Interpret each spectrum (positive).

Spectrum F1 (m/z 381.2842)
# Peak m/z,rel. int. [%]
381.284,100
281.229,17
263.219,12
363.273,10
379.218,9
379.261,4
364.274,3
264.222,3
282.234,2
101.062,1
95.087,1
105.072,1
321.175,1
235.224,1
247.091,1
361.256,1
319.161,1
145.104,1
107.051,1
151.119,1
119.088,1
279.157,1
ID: Mass differences fit H2O to 363.273. By mass alone: 95.087 C7H11+. No confident formula. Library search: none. Retention time: 4.3 min.

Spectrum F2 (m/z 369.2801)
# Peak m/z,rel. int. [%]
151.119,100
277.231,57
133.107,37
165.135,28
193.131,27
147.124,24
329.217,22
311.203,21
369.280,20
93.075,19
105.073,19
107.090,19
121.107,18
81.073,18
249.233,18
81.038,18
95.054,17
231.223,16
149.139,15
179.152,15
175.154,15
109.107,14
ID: By mass alone: 149.139 C5H17N4O+, 147.124 C5H15N4O+. No confident formula. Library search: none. Retention time: 6.4 min.

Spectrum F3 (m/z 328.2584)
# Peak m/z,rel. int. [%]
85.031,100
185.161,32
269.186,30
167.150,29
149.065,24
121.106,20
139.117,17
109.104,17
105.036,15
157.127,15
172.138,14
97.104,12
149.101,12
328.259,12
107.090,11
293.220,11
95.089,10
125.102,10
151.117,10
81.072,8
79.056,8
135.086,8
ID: Mass differences fit H2O + NH3 to 293.220, C3H9N to 269.186. By mass alone: 79.056 C6H7+. No confident formula. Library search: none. Retention time: 5.0 min.

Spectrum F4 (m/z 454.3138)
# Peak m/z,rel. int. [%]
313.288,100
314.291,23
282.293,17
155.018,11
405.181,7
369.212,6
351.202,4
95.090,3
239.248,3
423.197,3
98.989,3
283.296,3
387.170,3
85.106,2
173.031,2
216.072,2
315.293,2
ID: Ranked ion formulas (unconfirmed): C20H44N3O8+, score 0.23. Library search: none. Retention time: 6.4 min.

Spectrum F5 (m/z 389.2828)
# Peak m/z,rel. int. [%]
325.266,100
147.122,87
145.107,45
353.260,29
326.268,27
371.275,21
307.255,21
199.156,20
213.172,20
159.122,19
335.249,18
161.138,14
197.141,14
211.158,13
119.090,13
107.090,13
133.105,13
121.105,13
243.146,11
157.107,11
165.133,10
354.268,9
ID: Mass differences fit H2O to 371.275, 2 H2O to 353.260, 3 H2O to 335.249, CH2O2 + H2O to 325.266. No confident formula. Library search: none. Retention time: 5.7 min.

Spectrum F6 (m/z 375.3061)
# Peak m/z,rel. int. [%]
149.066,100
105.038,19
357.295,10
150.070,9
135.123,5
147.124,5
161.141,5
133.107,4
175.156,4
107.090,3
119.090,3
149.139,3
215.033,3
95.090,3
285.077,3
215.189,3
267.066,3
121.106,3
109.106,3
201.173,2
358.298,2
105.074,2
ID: Mass differences fit H2O to 357.295. By mass alone: 147.124 C5H15N4O+. No confident formula. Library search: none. Retention time: 5.9 min.

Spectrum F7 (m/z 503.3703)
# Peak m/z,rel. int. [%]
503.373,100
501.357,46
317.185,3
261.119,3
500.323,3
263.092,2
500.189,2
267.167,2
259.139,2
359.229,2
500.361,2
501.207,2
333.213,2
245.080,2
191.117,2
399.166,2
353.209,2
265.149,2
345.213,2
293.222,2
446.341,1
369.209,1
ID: Ranked ion formulas (unconfirmed): C26H51N2O7+, score 0.08. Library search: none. Retention time: 5.8 min.

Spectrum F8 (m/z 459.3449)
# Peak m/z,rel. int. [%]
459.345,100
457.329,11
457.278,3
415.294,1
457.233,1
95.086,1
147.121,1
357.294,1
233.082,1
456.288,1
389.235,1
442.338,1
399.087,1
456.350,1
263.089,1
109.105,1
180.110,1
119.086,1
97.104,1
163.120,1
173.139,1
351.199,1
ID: By mass alone: 95.086 C7H11+. No confident formula. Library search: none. Retention time: 5.6 min.

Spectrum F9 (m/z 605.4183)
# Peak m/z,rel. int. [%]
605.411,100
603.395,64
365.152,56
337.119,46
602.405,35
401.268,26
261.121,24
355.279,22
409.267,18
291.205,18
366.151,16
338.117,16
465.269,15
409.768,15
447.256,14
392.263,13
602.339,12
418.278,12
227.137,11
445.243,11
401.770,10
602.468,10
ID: No confident formula. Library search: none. Retention time: 5.7 min.

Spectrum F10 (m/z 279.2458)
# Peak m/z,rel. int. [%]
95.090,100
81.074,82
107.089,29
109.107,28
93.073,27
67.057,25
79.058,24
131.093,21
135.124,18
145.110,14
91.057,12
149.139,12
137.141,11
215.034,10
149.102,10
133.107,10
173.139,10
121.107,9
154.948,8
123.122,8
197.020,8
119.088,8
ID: No confident formula. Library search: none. Retention time: 6.5 min.

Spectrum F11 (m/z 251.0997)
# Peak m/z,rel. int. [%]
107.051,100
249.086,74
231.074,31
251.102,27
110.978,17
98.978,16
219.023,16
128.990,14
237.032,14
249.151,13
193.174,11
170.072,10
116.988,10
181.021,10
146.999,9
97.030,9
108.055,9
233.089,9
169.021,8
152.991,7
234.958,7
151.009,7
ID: By mass alone: 97.030 C5H5O2+. No confident formula. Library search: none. Retention time: 4.1 min.

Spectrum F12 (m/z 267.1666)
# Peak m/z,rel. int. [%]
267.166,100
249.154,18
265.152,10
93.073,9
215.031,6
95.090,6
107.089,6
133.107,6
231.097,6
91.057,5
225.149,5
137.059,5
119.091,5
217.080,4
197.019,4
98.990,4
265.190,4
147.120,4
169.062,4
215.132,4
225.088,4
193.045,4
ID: Mass differences fit H2O to 249.154. No confident formula. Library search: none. Retention time: 5.6 min.

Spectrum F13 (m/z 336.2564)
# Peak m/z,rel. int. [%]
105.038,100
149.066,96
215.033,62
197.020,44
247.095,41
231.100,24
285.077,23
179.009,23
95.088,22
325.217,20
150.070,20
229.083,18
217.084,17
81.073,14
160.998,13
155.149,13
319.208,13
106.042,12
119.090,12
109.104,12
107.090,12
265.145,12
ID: Ion formula probably C20H34NO3+. This scan alone may not settle the call. Much of the strong signal is not assigned to this ion. Retention time: 6.1 min.

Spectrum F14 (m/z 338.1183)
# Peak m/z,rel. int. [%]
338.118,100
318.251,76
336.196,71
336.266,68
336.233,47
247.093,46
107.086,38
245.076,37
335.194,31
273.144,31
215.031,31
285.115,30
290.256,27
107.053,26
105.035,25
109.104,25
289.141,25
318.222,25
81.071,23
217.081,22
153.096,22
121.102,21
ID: By mass alone: 107.086 C8H11+, 81.071 C6H9+. No confident formula. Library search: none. Retention time: 4.9 min.

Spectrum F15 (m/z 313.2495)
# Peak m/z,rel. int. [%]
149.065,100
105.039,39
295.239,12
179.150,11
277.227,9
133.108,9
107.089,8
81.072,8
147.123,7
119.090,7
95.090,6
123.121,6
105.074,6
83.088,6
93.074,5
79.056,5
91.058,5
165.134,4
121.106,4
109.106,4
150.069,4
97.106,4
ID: Mass differences fit H2O to 295.239. By mass alone: 81.072 C6H9+. No confident formula. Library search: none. Retention time: 5.9 min.

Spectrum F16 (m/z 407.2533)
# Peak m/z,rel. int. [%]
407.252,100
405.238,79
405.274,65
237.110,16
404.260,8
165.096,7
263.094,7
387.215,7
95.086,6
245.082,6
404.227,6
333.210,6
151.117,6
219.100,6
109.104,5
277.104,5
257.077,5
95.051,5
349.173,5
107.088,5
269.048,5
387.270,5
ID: By mass alone: 95.086 C7H11+, 95.051 C6H7O+. No confident formula. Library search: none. Retention time: 5.2 min.

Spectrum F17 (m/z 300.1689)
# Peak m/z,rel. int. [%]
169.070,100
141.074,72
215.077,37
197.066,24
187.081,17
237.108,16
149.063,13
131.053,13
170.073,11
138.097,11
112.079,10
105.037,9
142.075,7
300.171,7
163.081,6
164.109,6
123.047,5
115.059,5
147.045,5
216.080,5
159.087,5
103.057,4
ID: Ion formula probably C20H23NNa+. This ion alone may not settle the call. Much of the strong signal is not assigned to this ion. Retention time: 4.7 min.

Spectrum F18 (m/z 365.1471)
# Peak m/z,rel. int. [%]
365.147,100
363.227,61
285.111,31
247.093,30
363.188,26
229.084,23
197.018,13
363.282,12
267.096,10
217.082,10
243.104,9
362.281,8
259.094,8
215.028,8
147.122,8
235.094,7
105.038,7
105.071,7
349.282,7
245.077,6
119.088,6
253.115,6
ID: No confident formula. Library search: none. Retention time: 4.9 min.

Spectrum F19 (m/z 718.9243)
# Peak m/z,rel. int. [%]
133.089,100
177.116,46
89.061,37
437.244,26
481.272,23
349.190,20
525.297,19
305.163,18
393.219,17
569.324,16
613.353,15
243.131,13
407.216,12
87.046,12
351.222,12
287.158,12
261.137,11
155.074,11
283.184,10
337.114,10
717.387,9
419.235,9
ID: By mass alone: 89.061 C4H9O2+, 87.046 C4H7O2+. No confident formula. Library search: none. Retention time: 4.0 min.

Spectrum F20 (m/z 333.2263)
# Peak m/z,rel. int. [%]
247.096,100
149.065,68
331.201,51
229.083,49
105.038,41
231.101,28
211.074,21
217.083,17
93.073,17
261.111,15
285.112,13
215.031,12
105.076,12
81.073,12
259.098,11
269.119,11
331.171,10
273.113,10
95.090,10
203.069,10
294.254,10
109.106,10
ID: No confident formula. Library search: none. Retention time: 5.8 min.

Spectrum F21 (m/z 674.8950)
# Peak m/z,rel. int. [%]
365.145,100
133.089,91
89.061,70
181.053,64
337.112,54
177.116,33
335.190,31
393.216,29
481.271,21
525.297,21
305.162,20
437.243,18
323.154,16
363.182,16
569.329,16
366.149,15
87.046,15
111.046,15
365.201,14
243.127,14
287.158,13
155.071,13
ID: By mass alone: 111.046 C6H7O2+, 89.061 C4H9O2+. No confident formula. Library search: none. Retention time: 3.9 min.

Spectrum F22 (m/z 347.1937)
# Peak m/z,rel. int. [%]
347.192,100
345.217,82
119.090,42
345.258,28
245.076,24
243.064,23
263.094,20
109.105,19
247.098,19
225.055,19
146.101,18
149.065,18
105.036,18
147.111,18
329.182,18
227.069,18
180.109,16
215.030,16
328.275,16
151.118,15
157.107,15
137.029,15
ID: Mass differences fit H2O to 329.182. No confident formula. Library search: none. Retention time: 5.3 min.

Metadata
Source: Homo sapiens
Mass spectrometer: impact
Sample: material: Urine; method: C18 RP-UHPLC, positive mode, Bruker Maxis Impact
Project: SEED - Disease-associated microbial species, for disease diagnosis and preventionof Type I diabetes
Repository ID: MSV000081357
